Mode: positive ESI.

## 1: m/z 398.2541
363.2160 | 100 C21H31O5+ (loss of H2O + NH3); 289.1794 | 61 C18H25O3+; 67.0551 | 43 C5H7+; 79.0549 | 32 C6H7+;
81.0706 | 28 C6H9+; 55.0552 | 28 C4H7+; 91.0549 | 26 C7H7+; 57.0345 | 23 C3H5O+;
159.0813 | 21 C11H11O+; 93.0704 | 21 C7H9+
Call: Best ion formula, uncertain: C21H36NO6+. Estimated probability 0.82. Energy setting: 27.5.

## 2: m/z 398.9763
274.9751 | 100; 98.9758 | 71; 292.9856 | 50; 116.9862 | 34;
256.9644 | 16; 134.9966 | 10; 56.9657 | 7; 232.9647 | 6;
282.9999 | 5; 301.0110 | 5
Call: Reads as inorganic or metal-containing ion. Estimated probability 0.80. Energy setting: 27.5.

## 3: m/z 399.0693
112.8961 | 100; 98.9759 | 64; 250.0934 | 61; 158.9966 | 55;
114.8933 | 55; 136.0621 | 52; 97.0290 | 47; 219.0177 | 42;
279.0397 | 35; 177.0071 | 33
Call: Fragments with one fitting formula: 136.0621 C5H6N5+, 97.0290 C5H5O2+. Often a marker: 136.0621 (protonated adenine); isomers are possible. Energy setting: 27.5.

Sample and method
Study organism: Sagittaria trifolia
Instrument: Q Exactive
Dataset: Reference metabolome of Sagittaria trifolia, several tissues, redundant spectra removed
